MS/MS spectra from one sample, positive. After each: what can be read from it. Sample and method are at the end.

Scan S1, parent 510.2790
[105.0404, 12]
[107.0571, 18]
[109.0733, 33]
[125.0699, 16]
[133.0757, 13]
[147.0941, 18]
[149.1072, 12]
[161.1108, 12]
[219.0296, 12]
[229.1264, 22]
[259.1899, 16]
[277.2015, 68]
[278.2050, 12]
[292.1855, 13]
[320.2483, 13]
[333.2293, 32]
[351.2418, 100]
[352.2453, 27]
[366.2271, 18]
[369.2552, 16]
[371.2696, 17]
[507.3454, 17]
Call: Small ions: 149.1072 C9H13N2+, 133.0757 C8H9N2+. Eluted at 227 s.

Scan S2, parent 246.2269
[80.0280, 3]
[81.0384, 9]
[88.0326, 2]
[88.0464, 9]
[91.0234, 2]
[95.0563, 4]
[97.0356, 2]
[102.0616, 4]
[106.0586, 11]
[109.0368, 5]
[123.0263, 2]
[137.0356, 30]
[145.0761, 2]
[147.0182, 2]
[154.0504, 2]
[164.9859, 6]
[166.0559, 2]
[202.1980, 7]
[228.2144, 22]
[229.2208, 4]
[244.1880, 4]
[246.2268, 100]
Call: Unknown. Eluted at 225 s.

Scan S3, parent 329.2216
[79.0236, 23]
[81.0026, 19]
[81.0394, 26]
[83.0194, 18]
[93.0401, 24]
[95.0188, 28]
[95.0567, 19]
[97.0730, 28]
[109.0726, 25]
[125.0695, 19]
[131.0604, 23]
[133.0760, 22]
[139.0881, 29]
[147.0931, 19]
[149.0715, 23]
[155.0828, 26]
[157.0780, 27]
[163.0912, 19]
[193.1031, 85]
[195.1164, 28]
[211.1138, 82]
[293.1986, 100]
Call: Mass differences fit 2 H2O to 293.1986. Small ions: 133.0760 C8H9N2+, 131.0604 C8H7N2+. Eluted at 241 s.

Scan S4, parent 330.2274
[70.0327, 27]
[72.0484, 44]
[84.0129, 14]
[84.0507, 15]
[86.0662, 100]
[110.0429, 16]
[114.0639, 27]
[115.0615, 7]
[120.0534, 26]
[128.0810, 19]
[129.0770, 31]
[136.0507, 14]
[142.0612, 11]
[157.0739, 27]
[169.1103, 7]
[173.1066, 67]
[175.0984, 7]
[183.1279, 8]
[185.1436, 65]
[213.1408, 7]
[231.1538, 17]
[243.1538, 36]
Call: Tentative composition C17H32NO5+. A better scan would help confirm this. Some main peaks are unassigned, so the spectrum may be mixed. Eluted at 157 s.

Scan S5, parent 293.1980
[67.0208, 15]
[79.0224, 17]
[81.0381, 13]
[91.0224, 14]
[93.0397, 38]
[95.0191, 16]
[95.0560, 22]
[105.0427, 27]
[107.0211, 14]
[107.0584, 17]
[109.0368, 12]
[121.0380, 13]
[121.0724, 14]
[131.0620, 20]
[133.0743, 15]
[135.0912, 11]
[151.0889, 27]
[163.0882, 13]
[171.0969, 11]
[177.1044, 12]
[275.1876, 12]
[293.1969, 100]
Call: Mass differences fit H2O to 275.1876. Small ions: 135.0912 C8H11N2+. Eluted at 241 s.

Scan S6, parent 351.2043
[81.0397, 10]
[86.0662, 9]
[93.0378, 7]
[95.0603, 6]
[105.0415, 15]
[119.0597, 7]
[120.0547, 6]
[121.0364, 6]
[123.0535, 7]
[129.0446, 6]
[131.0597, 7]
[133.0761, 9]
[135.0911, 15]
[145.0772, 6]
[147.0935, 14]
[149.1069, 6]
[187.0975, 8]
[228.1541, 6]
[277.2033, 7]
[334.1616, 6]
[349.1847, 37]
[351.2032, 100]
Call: Mass differences fit C2H2O3 to 277.2033. Small ions: 149.1069 C9H13N2+, 135.0911 C8H11N2+, 133.0761 C8H9N2+, 131.0597 C8H7N2+, 129.0446 C8H5N2+, 119.0597 C7H7N2+, 95.0603 C5H7N2+. Eluted at 236 s.

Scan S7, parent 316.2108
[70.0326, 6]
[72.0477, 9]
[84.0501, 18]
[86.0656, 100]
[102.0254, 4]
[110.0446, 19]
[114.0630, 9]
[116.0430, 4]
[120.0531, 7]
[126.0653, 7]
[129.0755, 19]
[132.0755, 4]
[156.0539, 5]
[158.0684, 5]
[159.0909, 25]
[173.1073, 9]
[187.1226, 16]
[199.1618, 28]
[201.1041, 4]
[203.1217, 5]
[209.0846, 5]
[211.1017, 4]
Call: Small ions: 159.0909 C10H11N2+, 126.0653 C5H8N3O+. Eluted at 134 s.

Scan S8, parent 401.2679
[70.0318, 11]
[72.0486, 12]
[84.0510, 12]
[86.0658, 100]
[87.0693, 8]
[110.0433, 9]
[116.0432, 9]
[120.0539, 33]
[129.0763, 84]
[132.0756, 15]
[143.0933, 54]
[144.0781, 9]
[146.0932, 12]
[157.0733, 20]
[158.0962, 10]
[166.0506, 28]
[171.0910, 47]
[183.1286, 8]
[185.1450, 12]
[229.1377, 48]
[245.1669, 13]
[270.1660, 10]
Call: Small ions: 171.0910 C11H11N2+, 158.0962 C11H12N+. Eluted at 178 s.

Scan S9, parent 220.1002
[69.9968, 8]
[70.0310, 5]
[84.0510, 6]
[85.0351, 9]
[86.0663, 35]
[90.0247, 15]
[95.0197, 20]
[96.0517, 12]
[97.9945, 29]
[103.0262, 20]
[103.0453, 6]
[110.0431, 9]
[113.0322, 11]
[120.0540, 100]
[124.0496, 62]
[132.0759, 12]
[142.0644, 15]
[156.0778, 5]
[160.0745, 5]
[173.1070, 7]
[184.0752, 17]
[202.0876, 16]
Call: No annotation. Eluted at 41 s.

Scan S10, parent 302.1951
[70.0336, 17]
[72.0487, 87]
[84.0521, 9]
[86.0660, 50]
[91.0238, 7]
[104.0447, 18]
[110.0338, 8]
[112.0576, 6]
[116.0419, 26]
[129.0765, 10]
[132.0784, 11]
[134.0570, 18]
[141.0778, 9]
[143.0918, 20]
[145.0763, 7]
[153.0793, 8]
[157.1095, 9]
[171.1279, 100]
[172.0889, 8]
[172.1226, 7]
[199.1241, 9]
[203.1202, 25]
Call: No confident match or formula. Eluted at 103 s.

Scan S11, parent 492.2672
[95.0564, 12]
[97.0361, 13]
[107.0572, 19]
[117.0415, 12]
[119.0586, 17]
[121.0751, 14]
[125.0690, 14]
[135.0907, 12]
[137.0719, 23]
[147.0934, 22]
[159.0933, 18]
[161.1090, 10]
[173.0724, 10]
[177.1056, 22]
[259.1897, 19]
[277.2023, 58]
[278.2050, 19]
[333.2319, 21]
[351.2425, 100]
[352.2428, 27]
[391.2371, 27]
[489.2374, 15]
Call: Small ions: 121.0751 C7H9N2+. Eluted at 227 s.

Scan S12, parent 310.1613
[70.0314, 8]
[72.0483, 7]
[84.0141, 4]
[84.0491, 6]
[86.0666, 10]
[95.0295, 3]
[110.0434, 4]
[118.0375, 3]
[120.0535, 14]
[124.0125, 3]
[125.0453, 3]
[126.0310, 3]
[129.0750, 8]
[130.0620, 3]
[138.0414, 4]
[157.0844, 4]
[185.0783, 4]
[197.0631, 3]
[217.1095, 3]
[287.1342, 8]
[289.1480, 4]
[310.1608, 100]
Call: Unassigned. Eluted at 132 s.

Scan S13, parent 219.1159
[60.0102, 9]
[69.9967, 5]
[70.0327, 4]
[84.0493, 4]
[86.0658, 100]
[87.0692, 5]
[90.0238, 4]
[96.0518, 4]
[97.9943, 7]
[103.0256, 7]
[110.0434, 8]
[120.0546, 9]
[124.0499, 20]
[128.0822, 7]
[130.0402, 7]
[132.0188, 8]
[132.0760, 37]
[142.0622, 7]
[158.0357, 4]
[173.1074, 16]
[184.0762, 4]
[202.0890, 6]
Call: No confident match or formula. Eluted at 39 s.

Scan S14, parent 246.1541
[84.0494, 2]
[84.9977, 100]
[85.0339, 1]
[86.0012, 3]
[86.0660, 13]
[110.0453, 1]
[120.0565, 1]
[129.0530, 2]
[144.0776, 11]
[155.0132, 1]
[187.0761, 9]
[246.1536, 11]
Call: Tentative formulas, best first: C12H24NO2S+ 0.13. Eluted at 109 s.

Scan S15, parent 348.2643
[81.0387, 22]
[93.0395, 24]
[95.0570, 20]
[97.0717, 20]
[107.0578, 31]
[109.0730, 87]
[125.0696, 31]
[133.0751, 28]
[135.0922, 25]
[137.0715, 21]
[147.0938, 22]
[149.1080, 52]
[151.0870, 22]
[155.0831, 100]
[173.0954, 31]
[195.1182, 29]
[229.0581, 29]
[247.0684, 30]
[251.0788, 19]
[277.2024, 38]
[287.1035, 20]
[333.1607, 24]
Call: Small ions: 151.0870 C8H11N2O+, 133.0751 C8H9N2+. Eluted at 229 s.

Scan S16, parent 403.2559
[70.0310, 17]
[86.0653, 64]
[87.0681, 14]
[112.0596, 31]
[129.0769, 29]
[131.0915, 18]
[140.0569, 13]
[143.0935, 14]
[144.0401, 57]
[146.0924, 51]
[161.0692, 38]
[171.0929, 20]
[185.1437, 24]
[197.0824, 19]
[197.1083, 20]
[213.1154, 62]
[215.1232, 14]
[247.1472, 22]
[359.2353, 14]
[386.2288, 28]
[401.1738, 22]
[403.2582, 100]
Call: Mass differences fit NH3 to 386.2288. Eluted at 95 s.

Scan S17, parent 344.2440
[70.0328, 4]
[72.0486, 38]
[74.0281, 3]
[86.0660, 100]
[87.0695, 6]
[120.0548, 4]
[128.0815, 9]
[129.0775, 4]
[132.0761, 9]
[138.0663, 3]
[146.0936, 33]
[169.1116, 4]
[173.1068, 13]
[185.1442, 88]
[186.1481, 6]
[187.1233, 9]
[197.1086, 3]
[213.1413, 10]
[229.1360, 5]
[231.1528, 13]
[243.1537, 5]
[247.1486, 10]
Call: Small ions: 173.1068 C11H13N2+, 128.0815 C5H10N3O+. Eluted at 177 s.

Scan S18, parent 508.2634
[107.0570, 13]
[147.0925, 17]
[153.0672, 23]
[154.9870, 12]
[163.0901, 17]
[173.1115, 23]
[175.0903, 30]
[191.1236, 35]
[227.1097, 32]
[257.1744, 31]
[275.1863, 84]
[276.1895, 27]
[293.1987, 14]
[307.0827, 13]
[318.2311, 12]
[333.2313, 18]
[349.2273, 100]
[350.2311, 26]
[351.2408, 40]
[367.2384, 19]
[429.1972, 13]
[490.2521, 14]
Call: Mass differences fit H2O to 490.2521. Eluted at 221 s.

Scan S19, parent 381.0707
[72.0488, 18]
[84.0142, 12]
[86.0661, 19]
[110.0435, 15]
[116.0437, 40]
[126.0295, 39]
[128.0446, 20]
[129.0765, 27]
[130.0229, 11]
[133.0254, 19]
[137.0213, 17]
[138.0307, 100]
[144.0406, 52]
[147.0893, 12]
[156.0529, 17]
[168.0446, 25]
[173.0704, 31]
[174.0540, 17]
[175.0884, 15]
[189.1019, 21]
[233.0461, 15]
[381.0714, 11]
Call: Likely inorganic or metal-containing ion. A better scan would help confirm this. Eluted at 21 s.

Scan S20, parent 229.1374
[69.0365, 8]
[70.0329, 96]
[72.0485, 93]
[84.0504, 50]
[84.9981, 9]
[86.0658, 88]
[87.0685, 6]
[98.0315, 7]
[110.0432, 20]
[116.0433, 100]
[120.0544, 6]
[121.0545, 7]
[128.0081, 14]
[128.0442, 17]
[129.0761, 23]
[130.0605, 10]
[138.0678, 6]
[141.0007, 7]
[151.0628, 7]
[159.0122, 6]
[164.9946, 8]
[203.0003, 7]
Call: No confident match or formula. Eluted at 54 s.

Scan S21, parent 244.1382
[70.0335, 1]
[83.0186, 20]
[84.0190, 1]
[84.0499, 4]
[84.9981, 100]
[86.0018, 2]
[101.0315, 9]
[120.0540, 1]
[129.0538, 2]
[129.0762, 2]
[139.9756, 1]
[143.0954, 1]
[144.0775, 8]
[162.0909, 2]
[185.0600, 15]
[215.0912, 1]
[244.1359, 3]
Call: Tentative formulas, best first: C12H22NO2S+ 0.14. Eluted at 88 s.

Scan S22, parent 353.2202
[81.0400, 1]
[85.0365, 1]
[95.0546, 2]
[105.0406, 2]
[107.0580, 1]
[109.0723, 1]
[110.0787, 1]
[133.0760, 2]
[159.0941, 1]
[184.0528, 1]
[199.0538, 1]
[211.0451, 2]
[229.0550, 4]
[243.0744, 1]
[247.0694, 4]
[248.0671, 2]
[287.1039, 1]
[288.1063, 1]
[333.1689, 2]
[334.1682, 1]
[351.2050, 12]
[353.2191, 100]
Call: Tentative composition C20H30N2NaO2+. A better scan would help confirm this. Eluted at 230 s.

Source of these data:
Organism listed for the study: Several mushrooms species
Instrument: impact HD
Study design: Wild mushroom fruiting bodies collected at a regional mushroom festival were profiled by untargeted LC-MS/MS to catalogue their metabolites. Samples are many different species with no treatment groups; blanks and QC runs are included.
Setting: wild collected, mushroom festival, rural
Extract: methanol
Material: mushroom fruiting body tissue
Title: Mount Pisgah Mushrooms 2019 Samples
